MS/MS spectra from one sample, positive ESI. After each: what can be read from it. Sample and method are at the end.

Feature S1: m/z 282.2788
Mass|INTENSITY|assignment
135.116|100|C10H15+ (C8H21NO lost)
97.065|89|C6H9O+ (C12H27N lost)
100.076|80|C5H10NO+ (C13H26 lost)
107.085|78|C8H11+ (C10H25NO lost)
240.268|75|C16H34N+ (C2H2O lost)
121.101|72|C9H13+ (C9H23NO lost)
95.086|68|C7H11+ (C11H25NO lost)
114.092|66|C6H12NO+ (C12H24 lost)
282.280|65|C18H36NO+ precursor
109.101|65|C8H13+ (C10H23NO lost)
97.101|64|C7H13+ (C11H23NO lost)
111.082|58|
149.132|52|C11H17+ (C7H19NO lost)
247.241|37|C18H31+ (H2O + NH3 lost)
125.097|36|C8H13O+ (C10H23N lost)
128.107|32|C7H14NO+ (C11H22 lost)
139.112|30|C9H15O+ (C9H21N lost)
111.116|29|C8H15+ (C10H21NO lost)
Call: Ion C18H36NO+, likely [M+H]+ of C18H35NO; structure open. tR 7.2 min.

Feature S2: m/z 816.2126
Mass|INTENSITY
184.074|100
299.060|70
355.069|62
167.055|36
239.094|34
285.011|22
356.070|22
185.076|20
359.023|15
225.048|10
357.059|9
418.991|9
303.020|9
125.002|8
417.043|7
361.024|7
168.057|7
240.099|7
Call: Reads as siloxane background ion. tR 9.3 min.

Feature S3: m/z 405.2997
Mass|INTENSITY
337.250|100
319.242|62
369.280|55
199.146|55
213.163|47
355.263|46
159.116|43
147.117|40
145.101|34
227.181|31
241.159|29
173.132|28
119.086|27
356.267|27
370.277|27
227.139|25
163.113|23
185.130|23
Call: The ion is C25H41O4+. This scan alone may not settle the call. tR 6.1 min.

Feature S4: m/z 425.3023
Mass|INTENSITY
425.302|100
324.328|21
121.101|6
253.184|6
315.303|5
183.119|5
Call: The ion is C26H42NaO3+. Another ion of the same compound would help confirm this. tR 6.2 min.

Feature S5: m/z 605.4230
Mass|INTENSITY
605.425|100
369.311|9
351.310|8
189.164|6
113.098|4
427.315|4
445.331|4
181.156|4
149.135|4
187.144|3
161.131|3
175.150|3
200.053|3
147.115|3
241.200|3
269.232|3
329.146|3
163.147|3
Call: The ion is C30H62NaO10+. Another ion of the same compound would help confirm this. tR 6.5 min.

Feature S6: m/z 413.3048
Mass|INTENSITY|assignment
395.295|100|C27H39O2+ (H2O lost)
213.163|56|C16H21+
201.165|36|
227.182|33|
147.117|31|C11H15+
187.148|31|C14H19+
199.148|30|C15H19+
215.181|27|
145.100|27|C11H13+
255.213|25|
159.116|24|C12H15+
254.204|24|
189.163|24|C14H21+
253.195|21|C19H25+ (C8H16O3 lost)
396.298|21|
119.086|20|C9H11+
161.132|20|C12H17+
121.100|19|C9H13+
Call: Ion C27H41O3+, likely [M+H-2H2O]+ of C27H44O5; structure open. Likely class: Steroids and steroid derivatives. tR 5.7 min.
Candidates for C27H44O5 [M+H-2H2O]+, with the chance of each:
  CC(=CCCC(C)C1CCC2C3C(O)CC4CC(O)CCC4(C)C3CC(O)C12C)C(=O)O 0.38
  C=CCC(CC(C)C1CCC2C3C(O)CC4CC(O)CCC4(C)C3CC(O)C12C)C(=O)O 0.04
  other 0.58

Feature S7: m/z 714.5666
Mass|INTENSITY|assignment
414.301|100|C26H40NO3+
339.268|54|C24H35O+
415.307|26|
215.176|18|
158.080|17|C7H12NO3+
321.260|14|
203.147|12|
109.097|10|
251.173|10|
147.117|9|C11H15+
135.112|9|
203.173|9|
340.283|8|C20H38NO3+
107.085|8|C8H11+
257.193|7|
228.157|7|
239.184|7|
184.093|7|
Call: Ion C44H76NO6+, likely [M+H]+ of C44H75NO6; structure open. tR 9.0 min.
Candidates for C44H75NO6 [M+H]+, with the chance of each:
  CCCCCCCCC=CCCCCCCCC(=O)OC1CCC2(C)C(CCC3C2CC(O)C2(C)C(C(C)CCC(=O)NCC(=O)O)CCC32)C1 (in silico) 0.14
  other 0.86

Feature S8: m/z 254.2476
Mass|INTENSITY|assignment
212.237|100|C14H30N+ (C2H2O lost)
135.117|78|C10H15+ (C6H17NO lost)
107.086|63|C8H11+ (C8H21NO lost)
97.065|57|C6H9O+ (C10H23N lost)
254.248|56|C16H32NO+ precursor
97.101|55|C7H13+ (C9H19NO lost)
111.081|51|C7H11O+ (C9H21N lost)
219.208|51|
121.101|51|C9H13+ (C7H19NO lost)
100.077|48|
95.086|44|C7H11+ (C9H21NO lost)
109.101|39|C8H13+ (C8H19NO lost)
149.132|38|
114.090|35|
237.221|33|C16H29O+ (NH3 lost)
125.096|29|C8H13O+ (C8H19N lost)
177.163|23|C13H21+ (C3H11NO lost)
139.110|21|
Call: The ion is C16H32NO+. tR 6.6 min.

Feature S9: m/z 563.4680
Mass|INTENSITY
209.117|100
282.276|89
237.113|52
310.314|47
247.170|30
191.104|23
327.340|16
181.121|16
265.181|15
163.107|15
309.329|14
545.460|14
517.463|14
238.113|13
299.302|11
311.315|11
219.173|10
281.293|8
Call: Precursor loses CH2O2 to 517.463. By mass alone: 163.107 C6H15N2O3+. No confident formula. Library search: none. tR 9.5 min.

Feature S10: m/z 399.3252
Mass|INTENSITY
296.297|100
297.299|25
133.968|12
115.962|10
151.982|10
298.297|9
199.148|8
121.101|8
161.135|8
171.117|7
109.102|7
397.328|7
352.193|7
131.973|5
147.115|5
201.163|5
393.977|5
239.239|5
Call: Best ion formula, uncertain: C27H43O2+. Much of the strong signal is not assigned to this ion. tR 5.8 min.

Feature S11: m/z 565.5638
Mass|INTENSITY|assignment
282.278|100|C18H36NO+
310.311|42|C20H40NO+
327.336|20|C20H43N2O+
283.284|12|
311.325|12|
281.294|11|C18H37N2+
563.389|9|
299.302|8|
309.327|7|
153.059|7|
300.320|6|
501.347|6|
Call: Likely N-[2-(hexadecanoylamino)ethyl]octadecanamide, CCCCCCCCCCCCCCCCCC(=O)NCCNC(=O)CCCCCCCCCCCCCCC or a close isomer (C36H72N2O2, [M+H]+). tR 8.9 min.
Candidates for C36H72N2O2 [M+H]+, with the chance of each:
  N-[2-(hexadecanoylamino)ethyl]octadecanamide, CCCCCCCCCCCCCCCCCC(=O)NCCNC(=O)CCCCCCCCCCCCCCC 0.72
  other 0.28

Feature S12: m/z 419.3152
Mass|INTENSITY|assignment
149.024|100|C8H5O3+
150.026|17|
167.036|15|
121.029|7|C7H5O2+
363.179|5|
Call: Ion C26H43O4+, likely [M+H]+ of C26H42O4; structure open. tR 8.5 min.
Candidates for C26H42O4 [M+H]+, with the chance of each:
  Dinonyl phthalate, CCCCCCCCCOC(=O)c1ccccc1C(=O)OCCCCCCCCC 0.12
  Diisononyl phthalate, CC(C)CCCCCCOC(=O)c1ccccc1C(=O)OCCCCCCC(C)C 0.07
  Octyl decyl phthalate, CCCCCCCCCCOC(=O)c1ccccc1C(=O)OCCCCCCCC 0.07
  Di(2-nonyl) phthalate, CCCCCCCC(C)OC(=O)c1ccccc1C(=O)OC(C)CCCCCCC 0.04
  other 0.70

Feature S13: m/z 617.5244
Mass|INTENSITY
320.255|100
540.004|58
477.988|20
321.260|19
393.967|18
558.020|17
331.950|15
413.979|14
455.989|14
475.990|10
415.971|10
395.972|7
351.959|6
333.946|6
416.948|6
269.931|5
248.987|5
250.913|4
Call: Best ion formula, uncertain: C36H70N2NaO4+. Much of the strong signal is not assigned to this ion. tR 6.3 min.

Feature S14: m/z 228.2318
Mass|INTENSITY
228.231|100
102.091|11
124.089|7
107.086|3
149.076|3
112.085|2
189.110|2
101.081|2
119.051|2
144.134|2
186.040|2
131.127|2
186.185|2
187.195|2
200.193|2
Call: Ion C14H30NO+, likely [M+H]+ of C14H29NO; structure open. tR 6.4 min.

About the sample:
Source given for the study: Chordata
Instrument: maXis
Sample metadata: health: no disease reported; material: feces (bile acid extract); extract: methanol (100%); animal group: mammal; method: C18 reverse phase, ESI positive, maXis Impact HD
Title: TEST Bile Acids
Keywords: Bile Acids
